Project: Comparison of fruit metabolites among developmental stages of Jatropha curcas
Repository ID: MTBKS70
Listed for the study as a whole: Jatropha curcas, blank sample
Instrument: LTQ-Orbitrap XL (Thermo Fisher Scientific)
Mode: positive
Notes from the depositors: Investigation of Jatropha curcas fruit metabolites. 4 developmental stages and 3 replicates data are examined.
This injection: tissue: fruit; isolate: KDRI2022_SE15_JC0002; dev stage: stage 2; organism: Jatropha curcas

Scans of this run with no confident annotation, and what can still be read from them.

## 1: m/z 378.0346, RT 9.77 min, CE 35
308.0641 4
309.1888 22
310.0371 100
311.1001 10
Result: Likely inorganic or metal-containing ion. This scan alone may not settle the call. Confidence 0.78.

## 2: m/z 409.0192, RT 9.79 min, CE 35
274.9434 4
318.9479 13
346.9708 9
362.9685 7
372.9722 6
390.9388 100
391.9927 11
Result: Likely inorganic or metal-containing ion. This scan alone may not settle the call. Confidence 0.78.

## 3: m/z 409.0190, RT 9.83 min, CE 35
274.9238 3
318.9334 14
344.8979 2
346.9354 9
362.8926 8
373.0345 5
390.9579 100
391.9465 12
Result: Likely inorganic or metal-containing ion. Confidence 0.80.

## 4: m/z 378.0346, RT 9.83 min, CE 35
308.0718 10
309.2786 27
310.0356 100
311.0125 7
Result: Likely inorganic or metal-containing ion. This scan alone may not settle the call. Confidence 0.78.

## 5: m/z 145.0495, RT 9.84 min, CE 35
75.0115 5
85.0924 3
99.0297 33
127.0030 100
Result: Ion formula probably C6H9O4+. Much of the strong signal is not assigned to this ion.

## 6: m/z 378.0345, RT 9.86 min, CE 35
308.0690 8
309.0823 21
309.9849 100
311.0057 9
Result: Likely inorganic or metal-containing ion. This scan alone may not settle the call. Confidence 0.78.

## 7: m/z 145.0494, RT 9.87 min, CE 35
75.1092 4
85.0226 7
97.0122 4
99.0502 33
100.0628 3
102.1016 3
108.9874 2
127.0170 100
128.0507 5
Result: Ion formula probably C6H9O4+. This scan alone may not settle the call. Much of the strong signal is not assigned to this ion.

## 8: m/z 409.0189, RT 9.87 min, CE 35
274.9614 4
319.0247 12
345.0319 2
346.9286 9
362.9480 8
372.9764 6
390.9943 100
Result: Likely inorganic or metal-containing ion. This scan alone may not settle the call. Confidence 0.78.

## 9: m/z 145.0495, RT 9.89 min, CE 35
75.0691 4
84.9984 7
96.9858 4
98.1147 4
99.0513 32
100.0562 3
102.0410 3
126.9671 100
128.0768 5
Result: Ion formula probably C6H9O4+. This scan alone may not settle the call. Much of the strong signal is not assigned to this ion.

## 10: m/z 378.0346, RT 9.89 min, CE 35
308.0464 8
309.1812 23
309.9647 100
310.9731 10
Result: Likely inorganic or metal-containing ion. This scan alone may not settle the call. Confidence 0.78.

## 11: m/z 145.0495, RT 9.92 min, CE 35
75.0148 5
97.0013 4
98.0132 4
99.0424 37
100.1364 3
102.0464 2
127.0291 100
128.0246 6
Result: Ion formula probably C6H9O4+. This scan alone may not settle the call. Much of the strong signal is not assigned to this ion.

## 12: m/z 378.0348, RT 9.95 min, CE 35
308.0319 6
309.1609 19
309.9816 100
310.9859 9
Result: Likely inorganic or metal-containing ion. This scan alone may not settle the call. Confidence 0.78.

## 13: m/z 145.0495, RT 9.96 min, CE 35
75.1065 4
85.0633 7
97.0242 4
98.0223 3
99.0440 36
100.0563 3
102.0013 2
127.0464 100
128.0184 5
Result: Neutral losses: CH2O2 to 99.0440. Ion formula probably C6H9O4+. Much of the strong signal is not assigned to this ion.

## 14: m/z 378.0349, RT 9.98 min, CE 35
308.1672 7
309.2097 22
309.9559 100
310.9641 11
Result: Likely inorganic or metal-containing ion. Confidence 0.80.

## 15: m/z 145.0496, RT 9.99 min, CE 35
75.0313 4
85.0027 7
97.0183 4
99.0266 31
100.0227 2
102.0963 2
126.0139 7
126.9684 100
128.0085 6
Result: Ion formula probably C6H9O4+. Much of the strong signal is not assigned to this ion.

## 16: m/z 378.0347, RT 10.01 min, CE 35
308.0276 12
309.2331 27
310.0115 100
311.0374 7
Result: Likely inorganic or metal-containing ion. This scan alone may not settle the call. Confidence 0.78.

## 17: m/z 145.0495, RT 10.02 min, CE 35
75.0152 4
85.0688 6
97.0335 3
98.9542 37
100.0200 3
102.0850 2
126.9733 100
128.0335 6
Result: Ion formula C6H9O4+; adduct and structure open. This scan alone may not settle the call. Much of the strong signal is not assigned to this ion.

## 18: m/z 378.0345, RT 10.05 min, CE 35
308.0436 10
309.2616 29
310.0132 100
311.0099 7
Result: Likely inorganic or metal-containing ion. This scan alone may not settle the call. Confidence 0.78.

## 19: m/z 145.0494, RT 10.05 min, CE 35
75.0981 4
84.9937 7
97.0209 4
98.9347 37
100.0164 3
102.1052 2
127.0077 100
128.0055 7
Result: Ion formula probably C6H9O4+. This scan alone may not settle the call. Much of the strong signal is not assigned to this ion.

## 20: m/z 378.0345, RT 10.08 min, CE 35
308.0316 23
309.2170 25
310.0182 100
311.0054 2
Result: Likely inorganic or metal-containing ion. This scan alone may not settle the call. Confidence 0.78.

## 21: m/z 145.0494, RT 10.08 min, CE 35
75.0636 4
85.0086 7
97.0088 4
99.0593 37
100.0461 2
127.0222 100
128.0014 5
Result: Ion formula probably C6H9O4+. This scan alone may not settle the call. Much of the strong signal is not assigned to this ion.

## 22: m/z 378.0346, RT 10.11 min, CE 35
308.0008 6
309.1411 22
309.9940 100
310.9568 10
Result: Likely inorganic or metal-containing ion. This scan alone may not settle the call. Confidence 0.78.

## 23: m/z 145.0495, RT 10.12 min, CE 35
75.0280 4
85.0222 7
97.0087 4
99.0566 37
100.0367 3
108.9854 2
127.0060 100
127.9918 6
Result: Ion formula C6H9O4+; adduct and structure open. Much of the strong signal is not assigned to this ion.

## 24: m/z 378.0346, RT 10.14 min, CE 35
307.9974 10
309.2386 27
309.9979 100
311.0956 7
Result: Likely inorganic or metal-containing ion. This scan alone may not settle the call. Confidence 0.78.

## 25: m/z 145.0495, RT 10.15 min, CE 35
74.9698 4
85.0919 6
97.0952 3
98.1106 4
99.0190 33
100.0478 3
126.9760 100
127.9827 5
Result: Ion formula probably C6H9O4+. Much of the strong signal is not assigned to this ion.
